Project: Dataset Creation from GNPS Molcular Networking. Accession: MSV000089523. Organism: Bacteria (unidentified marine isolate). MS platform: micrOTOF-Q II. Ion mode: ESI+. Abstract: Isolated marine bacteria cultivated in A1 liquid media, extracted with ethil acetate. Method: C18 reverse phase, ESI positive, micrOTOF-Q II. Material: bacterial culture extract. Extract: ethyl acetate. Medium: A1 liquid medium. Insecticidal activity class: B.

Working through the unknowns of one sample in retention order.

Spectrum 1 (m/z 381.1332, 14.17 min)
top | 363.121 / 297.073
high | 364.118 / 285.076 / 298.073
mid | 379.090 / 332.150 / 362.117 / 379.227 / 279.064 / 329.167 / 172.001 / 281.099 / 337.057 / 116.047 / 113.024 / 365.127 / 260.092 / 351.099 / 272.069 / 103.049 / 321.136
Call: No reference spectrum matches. No formula scored well. Losses from the precursor: H2O to 363.121. By mass alone: 113.024 C5H5O3+.

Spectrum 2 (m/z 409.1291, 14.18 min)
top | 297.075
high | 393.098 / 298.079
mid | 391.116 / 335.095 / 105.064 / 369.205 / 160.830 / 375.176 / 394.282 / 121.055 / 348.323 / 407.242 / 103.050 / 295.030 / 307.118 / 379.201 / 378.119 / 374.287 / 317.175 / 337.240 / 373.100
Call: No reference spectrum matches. Tentative formulas, best first: C16H21N6O5S+, score 0.14. Losses from the precursor: H2O to 391.116. By mass alone: 105.064 C3H9N2O2+.

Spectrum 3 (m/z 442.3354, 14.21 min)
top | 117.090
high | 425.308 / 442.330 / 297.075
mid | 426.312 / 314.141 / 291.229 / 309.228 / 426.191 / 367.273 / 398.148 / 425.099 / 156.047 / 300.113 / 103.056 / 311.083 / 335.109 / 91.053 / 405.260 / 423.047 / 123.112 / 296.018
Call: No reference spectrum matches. Tentative formulas, best first: C25H48NO3S+, score 0.48. Losses from the precursor: NH3 to 425.308.

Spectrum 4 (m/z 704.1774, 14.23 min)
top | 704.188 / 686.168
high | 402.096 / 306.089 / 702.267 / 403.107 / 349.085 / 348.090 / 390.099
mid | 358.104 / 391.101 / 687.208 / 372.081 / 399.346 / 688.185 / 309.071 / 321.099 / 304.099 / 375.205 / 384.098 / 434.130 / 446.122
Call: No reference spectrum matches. Tentative formulas, best first: C32H34NO17+, score 0.24. Losses from the precursor: H2O to 686.168.

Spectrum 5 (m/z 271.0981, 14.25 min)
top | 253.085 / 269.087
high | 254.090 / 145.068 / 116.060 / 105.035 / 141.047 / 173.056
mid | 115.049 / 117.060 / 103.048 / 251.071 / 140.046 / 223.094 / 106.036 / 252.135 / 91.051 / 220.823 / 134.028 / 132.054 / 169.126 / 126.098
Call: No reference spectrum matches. No formula scored well. Losses from the precursor: H2O to 253.085, CH4S to 223.094. By mass alone: 103.048 C3H7N2O2+.

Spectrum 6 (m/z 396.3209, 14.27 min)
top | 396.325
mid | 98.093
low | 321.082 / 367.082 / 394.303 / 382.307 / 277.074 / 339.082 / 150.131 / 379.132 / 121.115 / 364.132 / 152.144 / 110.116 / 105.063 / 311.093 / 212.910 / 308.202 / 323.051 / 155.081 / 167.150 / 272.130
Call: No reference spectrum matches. No formula scored well. By mass alone: 152.144 C10H18N+.

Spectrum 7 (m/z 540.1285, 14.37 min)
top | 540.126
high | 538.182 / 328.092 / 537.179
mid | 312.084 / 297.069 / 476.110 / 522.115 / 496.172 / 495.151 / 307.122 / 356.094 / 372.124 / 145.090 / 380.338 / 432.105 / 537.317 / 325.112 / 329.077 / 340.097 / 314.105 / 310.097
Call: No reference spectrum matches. No formula scored well. Losses from the precursor: H2O to 522.115, CH2O2 + H2O to 476.110.

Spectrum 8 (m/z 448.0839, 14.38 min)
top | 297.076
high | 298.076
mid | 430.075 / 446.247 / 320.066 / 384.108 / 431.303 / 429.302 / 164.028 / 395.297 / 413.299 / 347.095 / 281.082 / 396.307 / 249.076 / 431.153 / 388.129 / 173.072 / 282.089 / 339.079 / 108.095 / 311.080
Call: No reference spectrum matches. Tentative formulas, best first: C18H23ClNO8S+, score 0.08.

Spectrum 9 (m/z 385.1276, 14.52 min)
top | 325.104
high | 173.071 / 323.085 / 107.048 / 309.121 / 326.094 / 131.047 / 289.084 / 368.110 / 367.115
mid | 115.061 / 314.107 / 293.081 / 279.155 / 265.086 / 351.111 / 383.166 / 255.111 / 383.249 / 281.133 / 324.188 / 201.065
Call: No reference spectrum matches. Tentative formulas, best first: C20H16F3N4O+, score 0.86. The first would be C20H15F3N4O as [M+H]+. Under C20H16F3N4O+: fragments: 367.115 C20H14F3N4+, 293.081 C16H10FN4O+, 173.071 C10H9N2O+, 107.048 C7H7O+. Losses from the precursor: H2O to 367.115.

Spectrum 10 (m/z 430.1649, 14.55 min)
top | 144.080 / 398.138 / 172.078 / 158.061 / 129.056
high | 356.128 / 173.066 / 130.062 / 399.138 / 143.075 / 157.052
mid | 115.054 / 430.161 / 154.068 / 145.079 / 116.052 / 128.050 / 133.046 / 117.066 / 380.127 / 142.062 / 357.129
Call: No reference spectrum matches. No formula scored well. Losses from the precursor: CH4O to 398.138. By mass alone: 144.080 C10H10N+, 115.054 C9H7+.

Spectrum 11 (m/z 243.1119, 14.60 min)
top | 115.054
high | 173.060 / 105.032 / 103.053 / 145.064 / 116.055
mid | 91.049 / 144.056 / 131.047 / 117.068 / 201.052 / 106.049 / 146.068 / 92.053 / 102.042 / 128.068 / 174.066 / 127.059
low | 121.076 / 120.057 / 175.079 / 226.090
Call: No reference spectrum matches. Tentative formulas, best first: C14H15N2O2+, score 0.60. Under C14H15N2O2+: assigned ions: 173.060 C11H9O2+, 145.064 C10H9O+, 131.047 C9H7O+, 128.068 C6H10NO2+, 117.068 C9H9+, 115.054 C9H7+, 105.032 C7H5O+, 103.053 C8H7+, 91.049 C2H7N2O2+.

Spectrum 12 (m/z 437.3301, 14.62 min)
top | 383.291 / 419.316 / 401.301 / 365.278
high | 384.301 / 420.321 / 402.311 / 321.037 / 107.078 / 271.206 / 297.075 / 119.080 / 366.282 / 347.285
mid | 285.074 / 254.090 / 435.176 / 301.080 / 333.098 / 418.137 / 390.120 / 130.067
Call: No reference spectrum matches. No formula scored well. Losses from the precursor: H2O to 419.316. By mass alone: 119.080 C4H11N2O2+.

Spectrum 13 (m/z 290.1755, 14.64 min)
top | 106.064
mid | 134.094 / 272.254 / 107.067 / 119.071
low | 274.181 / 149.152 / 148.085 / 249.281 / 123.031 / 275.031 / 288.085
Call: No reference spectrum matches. Tentative formulas, best first: C17H24NO3+, score 0.78. The first would be C17H23NO3 as [M+H]+. Under C17H24NO3+: main product ions: 134.094 C9H12N+, 106.064 C7H8N+.

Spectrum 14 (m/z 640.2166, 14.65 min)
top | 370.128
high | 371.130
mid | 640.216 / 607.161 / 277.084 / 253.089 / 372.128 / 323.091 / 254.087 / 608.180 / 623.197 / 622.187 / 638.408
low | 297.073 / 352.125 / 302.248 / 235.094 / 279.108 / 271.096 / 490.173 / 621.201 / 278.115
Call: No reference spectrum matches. Tentative formulas, best first: C36H34NO10+, score 0.20.

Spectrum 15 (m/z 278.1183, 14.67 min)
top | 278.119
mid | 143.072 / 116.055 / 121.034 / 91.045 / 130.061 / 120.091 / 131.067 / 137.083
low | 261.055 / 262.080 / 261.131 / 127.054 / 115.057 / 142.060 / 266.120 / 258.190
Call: Tentative composition C18H16NO2+. A better scan would help confirm this.

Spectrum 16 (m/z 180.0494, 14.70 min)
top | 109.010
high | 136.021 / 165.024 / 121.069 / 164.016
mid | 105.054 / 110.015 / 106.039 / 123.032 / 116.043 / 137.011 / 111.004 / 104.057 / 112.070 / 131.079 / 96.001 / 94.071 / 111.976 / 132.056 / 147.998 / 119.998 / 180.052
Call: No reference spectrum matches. Tentative formulas, best first: C9H10NOS+, score 0.31. By mass alone: 105.054 C4H9O3+.

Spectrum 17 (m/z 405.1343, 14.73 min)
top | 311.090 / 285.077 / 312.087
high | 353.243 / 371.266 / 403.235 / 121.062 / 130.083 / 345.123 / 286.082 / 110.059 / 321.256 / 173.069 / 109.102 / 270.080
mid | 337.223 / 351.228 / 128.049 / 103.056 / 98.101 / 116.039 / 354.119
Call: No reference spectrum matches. No formula scored well. By mass alone: 109.102 C8H13+.

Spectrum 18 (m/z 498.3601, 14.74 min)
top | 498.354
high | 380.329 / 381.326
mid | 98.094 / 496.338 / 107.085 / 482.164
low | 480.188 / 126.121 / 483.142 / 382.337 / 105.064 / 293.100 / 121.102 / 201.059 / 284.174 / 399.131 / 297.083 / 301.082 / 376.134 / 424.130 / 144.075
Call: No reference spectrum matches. No formula scored well. By mass alone: 105.064 C3H9N2O2+.

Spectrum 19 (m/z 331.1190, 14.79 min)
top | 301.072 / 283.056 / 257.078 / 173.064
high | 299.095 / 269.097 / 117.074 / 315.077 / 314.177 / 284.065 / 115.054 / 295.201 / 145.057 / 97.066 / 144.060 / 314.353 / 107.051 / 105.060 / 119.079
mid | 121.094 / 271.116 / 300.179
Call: Tentative composition C18H19O6+.

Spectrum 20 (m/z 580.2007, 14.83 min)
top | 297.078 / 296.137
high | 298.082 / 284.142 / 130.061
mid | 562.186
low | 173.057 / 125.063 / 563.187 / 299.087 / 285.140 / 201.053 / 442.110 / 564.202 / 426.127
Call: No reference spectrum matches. Tentative formulas, best first: C22H34N3O15+, score 0.26.

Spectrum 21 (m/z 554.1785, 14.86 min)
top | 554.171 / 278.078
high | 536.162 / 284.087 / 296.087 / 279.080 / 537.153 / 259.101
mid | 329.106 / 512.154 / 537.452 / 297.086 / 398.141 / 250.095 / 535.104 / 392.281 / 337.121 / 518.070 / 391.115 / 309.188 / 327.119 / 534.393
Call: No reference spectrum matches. Tentative formulas, best first: C27H28N3O10+, score 0.23; C24H32N3O10S+, score 0.10. Losses from the precursor: NH3 to 537.153, H2O to 536.162.

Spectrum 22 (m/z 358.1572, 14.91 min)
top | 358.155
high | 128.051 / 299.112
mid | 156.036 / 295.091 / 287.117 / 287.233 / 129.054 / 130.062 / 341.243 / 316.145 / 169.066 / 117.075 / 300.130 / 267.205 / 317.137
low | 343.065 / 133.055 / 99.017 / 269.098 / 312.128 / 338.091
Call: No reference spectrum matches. No formula scored well. Losses from the precursor: C2H2O to 316.145. By mass alone: 99.017 C3H3N2O2+.
